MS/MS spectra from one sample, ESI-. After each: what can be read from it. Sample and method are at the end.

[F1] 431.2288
431.2286 : 71 (C21H35O9- (precursor))
261.1344 : 16 (C12H21O6-)
187.0978 : 56 (C9H15O4-)
125.0974 : 100 (C8H13O-)
97.0660 : 13 (C6H9O-)
Identity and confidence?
Best ion formula, uncertain: C21H35O9-.

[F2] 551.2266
551.2280 : 100 (C24H40O12P- (precursor))
187.0978 : 12 (C9H15O4-)
171.1029 : 7 (C9H15O3-)
152.9959 : 7 (C3H6O5P-)
125.0973 : 6 (C8H13O-)
96.9697 : 14 (H2O4P-)
78.9591 : 77 (O3P-)
Which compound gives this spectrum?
Tentatively the lipid PA 21:3;O4 (C24H41O12P, [M-H]-). Estimated probability 0.62.

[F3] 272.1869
272.1870 : 3 (C14H26NO4- (precursor))
259.1746 : 14
258.1713 : 100 (C13H24NO4-)
231.1604 : 3
228.1607 : 13 (C12H22NO3-)
228.1245 : 8 (C11H18NO4-)
228.1034 : 5
227.1292 : 2
221.0821 : 4
211.1342 : 5 (C12H19O3-)
184.1345 : 3
174.9562 : 12
134.0473 : 2
130.0510 : 2
116.9286 : 8
115.9208 : 3
112.9857 : 13
96.9601 : 3
89.0244 : 5 (C3H5O3-)
What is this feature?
Best ion formula, uncertain: C14H26NO4-. Estimated probability 0.81.

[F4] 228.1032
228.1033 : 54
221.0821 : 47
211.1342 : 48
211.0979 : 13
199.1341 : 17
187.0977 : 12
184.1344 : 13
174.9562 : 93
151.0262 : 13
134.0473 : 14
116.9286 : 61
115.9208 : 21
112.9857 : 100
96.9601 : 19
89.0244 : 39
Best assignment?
Composition C14H14NO2-; not identified further. This scan alone may not settle the call. Some main peaks are unassigned, so the spectrum may be mixed.

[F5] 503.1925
457.1869 : 99 (C25H29O8-)
313.1804 : 60 (C20H25O3-)
117.0193 : 100 (C4H5O4-)
Best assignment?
Composition C26H31O10-; not identified further. Estimated probability 1.00.

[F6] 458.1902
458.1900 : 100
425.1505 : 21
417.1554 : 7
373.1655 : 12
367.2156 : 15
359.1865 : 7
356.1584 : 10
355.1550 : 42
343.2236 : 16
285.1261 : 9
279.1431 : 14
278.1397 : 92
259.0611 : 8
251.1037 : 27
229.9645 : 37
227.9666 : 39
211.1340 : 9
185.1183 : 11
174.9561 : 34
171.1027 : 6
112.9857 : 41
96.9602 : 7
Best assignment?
Composition C25H29O8-; not identified further. The selected precursor is its M+1 isotope peak.

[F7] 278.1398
278.1400 : 100 (C15H20NO4- (precursor))
164.0719 : 19 (C9H10NO2-)
147.0454 : 24 (C9H7O2-)
What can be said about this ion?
C15H20NO4-; most likely C15H21NO4 as [M-H]-. No structure assigned. Likely class: Carboxylic acids and derivatives. Estimated probability 0.91.

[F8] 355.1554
355.1549 : 91 (C21H23O5- (precursor))
267.1754 : 31 (C19H23O-)
255.1393 : 100 (C17H19O2-)
129.1035 : 30
117.0194 : 26 (C4H5O4-)
Annotation?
Best ion formula, uncertain: C21H23O5-. Estimated probability 0.53.

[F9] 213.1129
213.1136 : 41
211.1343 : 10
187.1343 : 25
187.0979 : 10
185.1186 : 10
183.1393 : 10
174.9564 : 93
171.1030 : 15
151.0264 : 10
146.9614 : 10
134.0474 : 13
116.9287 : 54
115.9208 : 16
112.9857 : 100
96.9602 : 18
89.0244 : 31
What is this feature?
Composition C11H17O4-; not identified further. This scan alone may not settle the call. Some main peaks are unassigned, so the spectrum may be mixed.

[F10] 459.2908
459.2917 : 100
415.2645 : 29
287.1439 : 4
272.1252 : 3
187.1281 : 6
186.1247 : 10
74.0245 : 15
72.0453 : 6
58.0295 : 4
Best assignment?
Composition C22H40N3O7-; not identified further. The selected precursor is its M+1 isotope peak.

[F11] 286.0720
258.0771 : 100 (C14H12NO4-)
244.0805 : 9
Identity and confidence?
Best ion formula, uncertain: C15H12NO5-. Estimated probability 0.87.

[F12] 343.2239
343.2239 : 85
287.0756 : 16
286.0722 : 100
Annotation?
Composition C17H31N2O5-; not identified further. This scan alone may not settle the call. Some main peaks are unassigned, so the spectrum may be mixed.

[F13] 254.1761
254.1763 : 100 (C14H24NO3- (precursor))
210.1864 : 71 (C13H24NO-)
127.1129 : 36 (C8H15O-)
Best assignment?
Composition C14H24NO3-; not identified further. Estimated probability 0.92.

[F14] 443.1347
443.1368 : 9 (C23H23O9- (precursor))
397.1296 : 100 (C22H21O7-)
309.1498 : 5 (C20H21O3-)
Identity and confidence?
Composition C23H23O9-; not identified further. Estimated probability 1.00.

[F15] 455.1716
455.1716 : 79 (C25H27O8- (precursor))
411.1815 : 74 (C24H27O6-)
367.1917 : 100 (C23H27O4-)
355.1554 : 46 (C21H23O5-)
323.2015 : 11 (C22H27O2-)
311.1656 : 37 (C20H23O3-)
309.1496 : 8 (C20H21O3-)
305.1911 : 6 (C22H25O-)
267.1752 : 17 (C19H23O-)
265.1596 : 8 (C19H21O-)
251.1440 : 8 (C18H19O-)
235.1128 : 7 (C17H15O-)
189.1284 : 8 (C13H17O-)
161.0971 : 11 (C11H13O-)
151.0764 : 6 (C9H11O2-)
135.0815 : 9 (C9H11O-)
117.0194 : 29 (C4H5O4-)
73.0294 : 8 (C3H5O2-)
Identity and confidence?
Tentatively Dehydroaustinol, C=C1C2(C=CC(=O)OC2(C)C)CCC2(C)C13OC14C(=O)OC(C)(C(=C)C12C(=O)OC4C)C3O (C25H28O8, [M-H]-). Likely class: Furopyrans. Estimated probability 0.57.
Possible structures for C25H28O8 [M-H]- (probability): 57% Dehydroaustinol, C=C1C2(C=CC(=O)OC2(C)C)CCC2(C)C13OC14C(=O)OC(C)(C(=C)C12C(=O)OC4C)C3O; 10% Brasilianoid I, C=C1C2(C)OC(=O)C3(O)C(C)OC(=O)C13C1(C)CCC3(C=CC(=O)OC3(C)C)C(C)=C1C2=O; 33% something else

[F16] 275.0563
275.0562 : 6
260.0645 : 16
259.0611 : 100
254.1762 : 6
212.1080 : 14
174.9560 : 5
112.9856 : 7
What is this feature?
Best ion formula, uncertain: C14H11O6-.

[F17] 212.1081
212.1084 : 100 (C14H14NO- (precursor))
196.0769 : 9 (C13H10NO-)
182.0614 : 75 (C12H8NO-)
What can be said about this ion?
C14H14NO-; most likely C14H15NO as [M-H]-. No structure assigned. Estimated probability 0.93.

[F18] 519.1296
259.0615 : 100 (C14H11O5-)
244.0380 : 21 (C13H8O5-•)
137.0246 : 5 (C7H5O3-)
Best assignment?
Best ion formula, uncertain: C28H23O10-. Estimated probability 0.83.

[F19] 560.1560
300.0877 : 100 (C16H14NO5-)
259.0610 : 69 (C14H11O5-)
258.0771 : 41 (C14H12NO4-)
What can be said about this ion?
Best ion formula, uncertain: C30H26NO10-. Estimated probability 0.78.

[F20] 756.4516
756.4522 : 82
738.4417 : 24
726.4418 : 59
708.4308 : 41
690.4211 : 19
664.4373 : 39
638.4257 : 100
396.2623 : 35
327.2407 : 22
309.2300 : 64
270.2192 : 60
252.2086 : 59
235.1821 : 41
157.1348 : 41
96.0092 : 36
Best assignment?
Neutral losses: H2O to 738.4417, CH2O to 726.4418. Low-mass fragments fit 157.1348 C8H17N2O-, 96.0092 C4H2NO2-. Formula candidates: C35H62N7O11-, score 0.44. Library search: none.

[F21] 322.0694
322.0698 : 100 (C16H13NNaO5- (precursor))
304.0593 : 17 (C16H11NNaO4-)
280.0593 : 67 (C14H11NNaO4-)
What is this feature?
C16H13NNaO5-; most likely C16H15NO5 as [M+Na-2H]-. No structure assigned. Another ion of the same compound would help confirm this. Estimated probability 0.89.

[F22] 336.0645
300.0879 : 100 (C16H14NO5-)
258.0772 : 45 (C14H12NO4-)
What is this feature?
C16H15ClNO5-; most likely C16H15NO5 as [M+Cl]-. No structure assigned. Estimated probability 0.85.
